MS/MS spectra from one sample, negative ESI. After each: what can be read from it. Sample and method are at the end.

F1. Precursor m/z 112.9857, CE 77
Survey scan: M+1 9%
40.019(0.03)|41.003(0.22)|68.996(1.00) CF3-|84.993(0.07)|85.030(0.03)|112.986(0.08) precursor|112.988(0.07)
Call: [M-H]- of C2HF3O2, probably Trifluoroacetic acid, O=C(O)C(F)(F)F. Likely class: Carboxylic acids and derivatives. (p = 0.81). Retention time: 1.6 min.
Structure candidates for C2HF3O2 [M-H]-, most likely first: Trifluoroacetic acid, O=C(O)C(F)(F)F: 0.81; something else: 0.19

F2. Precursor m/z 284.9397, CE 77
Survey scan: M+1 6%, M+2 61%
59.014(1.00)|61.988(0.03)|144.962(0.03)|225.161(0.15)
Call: Reads as inorganic or metal-containing ion. This scan alone may not settle the call. (p = 0.78). Retention time: 1.6 min.

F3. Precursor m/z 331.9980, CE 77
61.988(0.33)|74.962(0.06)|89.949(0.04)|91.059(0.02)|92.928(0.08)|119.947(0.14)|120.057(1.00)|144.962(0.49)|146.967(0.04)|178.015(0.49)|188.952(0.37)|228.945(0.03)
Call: Reads as metal adduct ion. (p = 0.51). Retention time: 1.6 min.

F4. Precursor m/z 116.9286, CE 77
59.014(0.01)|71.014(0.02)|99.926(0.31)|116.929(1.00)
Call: Reads as inorganic or metal-containing ion. (p = 0.65). Retention time: 1.6 min.

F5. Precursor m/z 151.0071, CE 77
79.957(0.06)|80.965(1.00) HO3S-|151.007(0.10) precursor
Call: [M-H]- of C4H8O4S, probably 3-oxobutane-1-sulfonic acid, CC(=O)CCS(=O)(=O)O. Likely class: Organic sulfonic acids and derivatives. (p = 0.76). Retention time: 1.6 min.
Structure candidates for C4H8O4S [M-H]-, most likely first: 3-oxobutane-1-sulfonic acid, CC(=O)CCS(=O)(=O)O: 0.76; something else: 0.24

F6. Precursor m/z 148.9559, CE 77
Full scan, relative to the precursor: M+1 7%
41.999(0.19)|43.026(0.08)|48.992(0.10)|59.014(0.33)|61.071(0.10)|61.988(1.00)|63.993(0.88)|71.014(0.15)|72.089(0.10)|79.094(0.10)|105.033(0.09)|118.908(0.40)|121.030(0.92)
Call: No formula scored well. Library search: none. Retention time: 1.6 min.

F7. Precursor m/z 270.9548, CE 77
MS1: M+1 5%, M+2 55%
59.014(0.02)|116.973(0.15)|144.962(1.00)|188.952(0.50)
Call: Reads as inorganic or metal-containing ion. (p = 0.80). Retention time: 1.6 min.

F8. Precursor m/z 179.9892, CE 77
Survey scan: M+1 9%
45.993(0.02)|61.988(0.02)|67.051(0.01)|68.996(0.30) CF3-|69.973(0.02)|79.957(0.04)|95.042(0.02)|120.057(0.06)|147.090(0.01)|152.002(0.02)|157.802(0.02)|179.989(1.00) precursor
Call: Tentatively N-(1,1,1,3,3,3-hexafluoropropan-2-ylidene)hydroxylamine, ON=C(C(F)(F)F)C(F)(F)F (C3HF6NO, [M-H]-). This scan alone may not settle the call. (p = 0.68). Retention time: 1.6 min.
Structure candidates for C3HF6NO [M-H]-, most likely first: N-(1,1,1,3,3,3-hexafluoropropan-2-ylidene)hydroxylamine, ON=C(C(F)(F)F)C(F)(F)F: 0.68; something else: 0.32

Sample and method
Organism or sample type: Mus musculus
Acquired on: Thermo orbitrap exploris 240
Treatment: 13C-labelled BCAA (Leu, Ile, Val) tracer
Material: differentiated brown adipocytes
Time: 6 h
Genotype: MBC knockout
Sample: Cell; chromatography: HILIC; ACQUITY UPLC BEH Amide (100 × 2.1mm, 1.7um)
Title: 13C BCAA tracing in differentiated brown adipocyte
